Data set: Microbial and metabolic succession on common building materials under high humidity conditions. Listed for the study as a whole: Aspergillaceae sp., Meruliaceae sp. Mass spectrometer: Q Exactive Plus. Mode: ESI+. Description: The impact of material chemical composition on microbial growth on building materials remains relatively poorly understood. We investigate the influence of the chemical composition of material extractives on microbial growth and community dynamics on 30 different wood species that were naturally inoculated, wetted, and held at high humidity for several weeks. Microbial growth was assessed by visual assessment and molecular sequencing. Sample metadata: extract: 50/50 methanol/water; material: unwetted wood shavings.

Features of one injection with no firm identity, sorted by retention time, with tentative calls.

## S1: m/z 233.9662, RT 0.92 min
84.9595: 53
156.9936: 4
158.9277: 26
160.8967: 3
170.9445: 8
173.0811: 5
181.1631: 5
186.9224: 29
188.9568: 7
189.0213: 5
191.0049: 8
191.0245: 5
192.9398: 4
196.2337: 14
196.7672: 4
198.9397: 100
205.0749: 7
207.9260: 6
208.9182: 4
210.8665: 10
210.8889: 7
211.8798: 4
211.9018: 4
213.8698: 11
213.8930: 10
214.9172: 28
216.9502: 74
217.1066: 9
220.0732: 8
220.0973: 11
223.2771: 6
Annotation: Likely inorganic or metal-containing ion.

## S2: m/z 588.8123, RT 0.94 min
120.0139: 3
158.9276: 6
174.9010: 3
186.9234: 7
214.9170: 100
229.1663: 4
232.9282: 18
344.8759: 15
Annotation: Likely inorganic or metal-containing ion.

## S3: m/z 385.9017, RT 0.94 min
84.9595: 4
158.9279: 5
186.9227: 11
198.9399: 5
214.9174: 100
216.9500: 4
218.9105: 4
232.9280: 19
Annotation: Likely inorganic or metal-containing ion.

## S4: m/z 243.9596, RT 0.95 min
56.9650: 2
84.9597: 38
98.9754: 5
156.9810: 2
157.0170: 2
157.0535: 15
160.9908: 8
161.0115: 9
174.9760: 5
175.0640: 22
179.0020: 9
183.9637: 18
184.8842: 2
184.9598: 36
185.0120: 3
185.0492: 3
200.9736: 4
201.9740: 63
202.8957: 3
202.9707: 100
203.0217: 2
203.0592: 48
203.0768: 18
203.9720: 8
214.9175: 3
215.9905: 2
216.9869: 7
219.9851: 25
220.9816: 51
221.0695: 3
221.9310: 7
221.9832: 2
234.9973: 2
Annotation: Likely inorganic or metal-containing ion.

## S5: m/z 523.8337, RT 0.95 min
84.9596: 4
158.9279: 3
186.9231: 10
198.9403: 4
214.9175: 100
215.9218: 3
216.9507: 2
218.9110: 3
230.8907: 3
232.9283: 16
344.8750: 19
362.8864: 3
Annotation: Likely inorganic or metal-containing ion.

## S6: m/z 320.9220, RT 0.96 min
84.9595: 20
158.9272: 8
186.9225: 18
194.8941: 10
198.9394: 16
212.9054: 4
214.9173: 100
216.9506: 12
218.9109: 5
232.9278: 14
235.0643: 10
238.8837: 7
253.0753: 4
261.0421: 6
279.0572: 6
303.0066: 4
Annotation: Likely inorganic or metal-containing ion.

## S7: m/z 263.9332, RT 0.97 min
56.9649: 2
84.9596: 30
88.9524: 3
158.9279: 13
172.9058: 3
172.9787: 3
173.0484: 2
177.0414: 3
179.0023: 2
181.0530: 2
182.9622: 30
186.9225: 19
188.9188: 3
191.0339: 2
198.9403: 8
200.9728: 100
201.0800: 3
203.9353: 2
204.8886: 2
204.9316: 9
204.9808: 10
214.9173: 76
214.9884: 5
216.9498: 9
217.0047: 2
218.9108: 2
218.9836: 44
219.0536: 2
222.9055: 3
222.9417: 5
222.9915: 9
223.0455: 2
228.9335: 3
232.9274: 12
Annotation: Likely inorganic or metal-containing ion.

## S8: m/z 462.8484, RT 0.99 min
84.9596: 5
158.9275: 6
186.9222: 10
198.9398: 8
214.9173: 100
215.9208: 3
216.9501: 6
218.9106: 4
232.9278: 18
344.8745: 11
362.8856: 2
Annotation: Likely inorganic or metal-containing ion.

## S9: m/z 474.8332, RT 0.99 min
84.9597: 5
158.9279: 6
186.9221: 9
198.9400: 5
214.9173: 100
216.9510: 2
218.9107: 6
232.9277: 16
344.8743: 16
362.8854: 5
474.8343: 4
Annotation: Likely inorganic or metal-containing ion.

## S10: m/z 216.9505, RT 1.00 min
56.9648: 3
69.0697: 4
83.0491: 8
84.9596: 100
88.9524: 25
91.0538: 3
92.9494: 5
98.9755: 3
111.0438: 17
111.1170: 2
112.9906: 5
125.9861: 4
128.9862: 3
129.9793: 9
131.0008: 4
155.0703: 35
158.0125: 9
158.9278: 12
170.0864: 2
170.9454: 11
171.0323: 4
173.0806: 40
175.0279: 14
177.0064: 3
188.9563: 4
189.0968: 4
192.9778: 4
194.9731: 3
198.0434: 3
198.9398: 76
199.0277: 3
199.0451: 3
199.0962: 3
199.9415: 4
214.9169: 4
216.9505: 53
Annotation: Mass differences fit H2O to 198.9398, CH2O2 to 170.9454.

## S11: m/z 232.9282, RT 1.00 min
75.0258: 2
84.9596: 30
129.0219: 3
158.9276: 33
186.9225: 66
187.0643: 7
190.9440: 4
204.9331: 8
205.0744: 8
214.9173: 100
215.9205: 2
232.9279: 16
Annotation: Likely inorganic or metal-containing ion.

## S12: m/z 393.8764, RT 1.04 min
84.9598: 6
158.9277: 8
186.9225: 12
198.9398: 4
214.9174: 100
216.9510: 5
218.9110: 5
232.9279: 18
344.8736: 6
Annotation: Likely inorganic or metal-containing ion.

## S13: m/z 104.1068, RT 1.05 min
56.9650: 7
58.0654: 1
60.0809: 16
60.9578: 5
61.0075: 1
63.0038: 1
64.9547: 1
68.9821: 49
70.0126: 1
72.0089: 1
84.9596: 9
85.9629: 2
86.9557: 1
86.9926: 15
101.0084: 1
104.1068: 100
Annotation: Composition C5H14NO+; not identified further.

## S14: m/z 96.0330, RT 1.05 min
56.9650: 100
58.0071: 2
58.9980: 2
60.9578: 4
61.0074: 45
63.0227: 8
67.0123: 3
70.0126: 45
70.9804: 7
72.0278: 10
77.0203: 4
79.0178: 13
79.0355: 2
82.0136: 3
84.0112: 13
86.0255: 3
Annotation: Unassigned.

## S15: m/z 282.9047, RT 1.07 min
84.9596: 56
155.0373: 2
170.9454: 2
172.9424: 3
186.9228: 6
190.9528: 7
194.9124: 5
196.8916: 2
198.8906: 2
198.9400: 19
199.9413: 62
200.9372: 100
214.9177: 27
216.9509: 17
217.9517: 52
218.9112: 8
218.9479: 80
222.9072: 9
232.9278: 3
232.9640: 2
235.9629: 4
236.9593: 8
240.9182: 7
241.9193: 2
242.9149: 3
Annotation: Likely inorganic or metal-containing ion.

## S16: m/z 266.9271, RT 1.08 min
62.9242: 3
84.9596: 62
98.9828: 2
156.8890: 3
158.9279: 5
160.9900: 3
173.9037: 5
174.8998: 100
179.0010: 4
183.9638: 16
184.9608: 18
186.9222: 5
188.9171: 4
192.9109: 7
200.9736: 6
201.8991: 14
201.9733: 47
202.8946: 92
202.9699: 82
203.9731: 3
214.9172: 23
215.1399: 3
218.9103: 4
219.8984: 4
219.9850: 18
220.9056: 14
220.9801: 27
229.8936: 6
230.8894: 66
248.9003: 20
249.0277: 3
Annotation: Likely inorganic or metal-containing ion.
